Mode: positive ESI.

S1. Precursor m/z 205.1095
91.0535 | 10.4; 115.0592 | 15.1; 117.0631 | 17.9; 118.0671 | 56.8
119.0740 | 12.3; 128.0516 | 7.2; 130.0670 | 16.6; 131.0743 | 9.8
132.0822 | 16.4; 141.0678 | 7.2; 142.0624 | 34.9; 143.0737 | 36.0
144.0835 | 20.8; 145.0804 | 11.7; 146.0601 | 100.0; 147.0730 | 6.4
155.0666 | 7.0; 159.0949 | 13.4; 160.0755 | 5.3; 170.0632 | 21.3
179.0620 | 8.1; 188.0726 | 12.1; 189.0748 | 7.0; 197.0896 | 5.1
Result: Likely calcium adduct ion: CaC6H19N3O2+. This scan alone may not settle the call. Eluted at 104 s.

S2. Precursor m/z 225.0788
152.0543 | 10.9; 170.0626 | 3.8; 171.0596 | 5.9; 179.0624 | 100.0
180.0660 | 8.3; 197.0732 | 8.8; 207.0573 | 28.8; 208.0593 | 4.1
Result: Best ion formula, uncertain: C12H9N4O+. Much of the strong signal is not assigned to this ion. Eluted at 201 s.

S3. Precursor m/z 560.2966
120.0808 | 4.0; 141.1062 | 12.7; 169.1002 | 29.9 C13H13+; 217.1347 | 12.0 C13H17N2O+
229.1507 | 3.0; 245.1178 | 100.0 C15H17O3+; 246.1205 | 11.1; 298.1588 | 5.1
316.1672 | 8.3; 392.1852 | 6.2; 393.1891 | 3.5
Result: Likely formula C24H41N5O10 ([M+H]+, ion C24H42N5O10+). This scan alone may not settle the call. Eluted at 143 s.
Possible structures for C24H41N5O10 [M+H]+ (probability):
CCC(C)C(NC(=O)C(CCC(=O)O)NC(=O)C(N)C(C)O)C(=O)N1CCCC1C(=O)NC(C(=O)O)C(C)O (in silico), p=9%
CC(C)CC(NC(=O)C(CCC(=O)O)NC(=O)C(N)C(C)O)C(=O)N1CCCC1C(=O)NC(C(=O)O)C(C)O (in silico), p=5%
something else, p=86%

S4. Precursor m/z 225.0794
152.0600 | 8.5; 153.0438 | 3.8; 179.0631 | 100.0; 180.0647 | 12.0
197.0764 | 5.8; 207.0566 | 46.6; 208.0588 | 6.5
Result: Best ion formula, uncertain: C12H9N4O+. Much of the strong signal is not assigned to this ion. Eluted at 179 s.

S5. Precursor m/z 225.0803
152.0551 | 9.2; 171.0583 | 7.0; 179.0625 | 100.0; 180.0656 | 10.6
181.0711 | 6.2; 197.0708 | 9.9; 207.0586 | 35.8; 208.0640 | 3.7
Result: Best ion formula, uncertain: C12H9N4O+. Much of the strong signal is not assigned to this ion. Eluted at 185 s.

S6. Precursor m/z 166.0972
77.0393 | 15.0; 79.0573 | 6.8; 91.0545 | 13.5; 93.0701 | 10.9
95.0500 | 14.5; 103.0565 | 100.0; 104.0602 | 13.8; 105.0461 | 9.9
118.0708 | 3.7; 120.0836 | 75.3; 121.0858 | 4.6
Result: Best ion formula, uncertain: C8H12N3O+. This scan alone may not settle the call. Much of the strong signal is not assigned to this ion. Eluted at 39 s.

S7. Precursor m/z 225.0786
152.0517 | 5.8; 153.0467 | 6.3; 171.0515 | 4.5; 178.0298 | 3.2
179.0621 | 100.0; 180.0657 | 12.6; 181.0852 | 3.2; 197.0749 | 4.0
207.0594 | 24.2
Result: Best ion formula, uncertain: C12H9N4O+. Eluted at 176 s.

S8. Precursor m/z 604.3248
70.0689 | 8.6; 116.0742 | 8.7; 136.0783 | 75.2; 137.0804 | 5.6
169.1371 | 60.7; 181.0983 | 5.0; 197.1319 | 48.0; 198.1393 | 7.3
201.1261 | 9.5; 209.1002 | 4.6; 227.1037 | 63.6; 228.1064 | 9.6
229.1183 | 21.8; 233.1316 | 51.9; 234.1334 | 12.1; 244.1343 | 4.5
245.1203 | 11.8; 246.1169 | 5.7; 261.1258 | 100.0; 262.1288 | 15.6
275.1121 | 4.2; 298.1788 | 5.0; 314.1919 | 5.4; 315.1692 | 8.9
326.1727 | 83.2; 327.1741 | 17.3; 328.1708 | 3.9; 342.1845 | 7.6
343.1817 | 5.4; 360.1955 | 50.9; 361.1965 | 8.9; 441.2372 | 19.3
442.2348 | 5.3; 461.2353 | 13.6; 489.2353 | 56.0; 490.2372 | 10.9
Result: Best ion formula, uncertain: C29H43N6O8+. What was isolated is the M+1 isotope of that ion. Eluted at 141 s.

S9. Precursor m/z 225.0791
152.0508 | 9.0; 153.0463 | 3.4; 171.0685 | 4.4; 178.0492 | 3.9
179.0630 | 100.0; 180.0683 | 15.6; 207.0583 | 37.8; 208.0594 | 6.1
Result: Best ion formula, uncertain: C12H9N4O+. Much of the strong signal is not assigned to this ion. Eluted at 175 s.

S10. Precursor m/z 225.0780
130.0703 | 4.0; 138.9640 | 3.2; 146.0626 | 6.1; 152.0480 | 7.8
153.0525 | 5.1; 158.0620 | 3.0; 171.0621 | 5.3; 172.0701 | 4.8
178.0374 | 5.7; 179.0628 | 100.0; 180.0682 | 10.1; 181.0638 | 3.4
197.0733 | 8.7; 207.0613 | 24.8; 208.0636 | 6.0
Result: Best ion formula, uncertain: C12H9N4O+. Much of the strong signal is not assigned to this ion. Eluted at 195 s.

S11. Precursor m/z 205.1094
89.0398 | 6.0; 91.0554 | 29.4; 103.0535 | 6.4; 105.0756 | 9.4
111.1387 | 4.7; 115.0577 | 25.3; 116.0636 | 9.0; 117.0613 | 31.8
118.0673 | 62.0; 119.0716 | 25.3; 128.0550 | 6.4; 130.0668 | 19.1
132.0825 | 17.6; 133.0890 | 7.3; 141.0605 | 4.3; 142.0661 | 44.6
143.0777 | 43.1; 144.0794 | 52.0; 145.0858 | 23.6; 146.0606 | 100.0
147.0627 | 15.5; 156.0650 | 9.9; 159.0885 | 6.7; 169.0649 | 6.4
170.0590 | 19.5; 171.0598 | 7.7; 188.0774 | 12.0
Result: Likely calcium adduct ion: CaC6H19N3O2+. Eluted at 106 s.

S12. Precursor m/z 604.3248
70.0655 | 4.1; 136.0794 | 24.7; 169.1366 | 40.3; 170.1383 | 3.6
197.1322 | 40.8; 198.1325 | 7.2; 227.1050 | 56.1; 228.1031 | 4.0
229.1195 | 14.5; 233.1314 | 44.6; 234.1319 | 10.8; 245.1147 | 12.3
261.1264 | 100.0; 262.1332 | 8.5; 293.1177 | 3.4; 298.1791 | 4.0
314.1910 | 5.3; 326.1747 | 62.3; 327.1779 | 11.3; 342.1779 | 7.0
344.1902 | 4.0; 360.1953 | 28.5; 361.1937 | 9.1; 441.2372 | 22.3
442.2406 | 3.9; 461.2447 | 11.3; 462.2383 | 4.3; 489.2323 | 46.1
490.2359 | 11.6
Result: [M+H]+ of C29H42N6O8; a weak lead is CC(C)C(N)C(=O)N1CCCC1C(=O)NC(Cc1ccc(O)cc1)C(=O)N1CCCC1C(=O)NC(CCC(N)=O)C(=O)O or something close to it. What was isolated is the M+1 isotope of that ion. Eluted at 139 s.

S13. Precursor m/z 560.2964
70.0675 | 6.7; 120.0819 | 3.2; 141.1039 | 17.1 C7H13N2O+; 169.1005 | 32.0 C13H13+
217.1377 | 7.4; 245.1158 | 100.0; 246.1197 | 7.8; 316.1679 | 6.0
392.1845 | 6.7
Result: Likely formula C24H41N5O10 ([M+H]+, ion C24H42N5O10+). This scan alone may not settle the call. Eluted at 145 s.
Possible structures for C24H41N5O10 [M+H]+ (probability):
CCC(C)C(NC(=O)C(CCC(=O)O)NC(=O)C(N)C(C)O)C(=O)N1CCCC1C(=O)NC(C(=O)O)C(C)O (in silico), p=10%
CC(C)CC(NC(=O)C(CCC(=O)O)NC(=O)C(N)C(C)O)C(=O)N1CCCC1C(=O)NC(C(=O)O)C(C)O (in silico), p=6%
something else, p=84%

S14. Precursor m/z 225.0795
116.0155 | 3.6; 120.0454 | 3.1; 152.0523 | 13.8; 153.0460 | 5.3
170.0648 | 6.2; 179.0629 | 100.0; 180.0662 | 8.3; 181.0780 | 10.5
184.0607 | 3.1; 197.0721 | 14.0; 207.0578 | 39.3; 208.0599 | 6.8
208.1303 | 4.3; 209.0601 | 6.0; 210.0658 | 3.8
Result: Best ion formula, uncertain: C12H9N4O+. Much of the strong signal is not assigned to this ion. Eluted at 191 s.

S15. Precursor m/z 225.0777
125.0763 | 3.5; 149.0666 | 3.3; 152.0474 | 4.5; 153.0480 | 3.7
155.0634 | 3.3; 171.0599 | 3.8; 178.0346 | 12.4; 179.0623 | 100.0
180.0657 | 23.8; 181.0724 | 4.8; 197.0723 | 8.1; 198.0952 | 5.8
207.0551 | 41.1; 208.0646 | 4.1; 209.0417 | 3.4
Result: Best ion formula, uncertain: C12H9N4O+. This scan alone may not settle the call. Much of the strong signal is not assigned to this ion. Eluted at 193 s.

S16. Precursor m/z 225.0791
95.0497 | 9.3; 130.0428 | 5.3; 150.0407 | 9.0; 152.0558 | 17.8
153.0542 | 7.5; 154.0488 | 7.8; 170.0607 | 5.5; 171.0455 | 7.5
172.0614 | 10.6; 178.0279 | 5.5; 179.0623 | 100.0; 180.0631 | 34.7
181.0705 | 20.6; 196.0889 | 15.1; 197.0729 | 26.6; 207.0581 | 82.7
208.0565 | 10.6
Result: Best ion formula, uncertain: C12H9N4O+. Much of the strong signal is not assigned to this ion. Eluted at 171 s.

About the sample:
Species: Pseudomonas aeruginosa
Mass spectrometer: microTOF LC
Genotype: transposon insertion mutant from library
Strain: PA14
Extract: ethyl acetate/methanol
Study: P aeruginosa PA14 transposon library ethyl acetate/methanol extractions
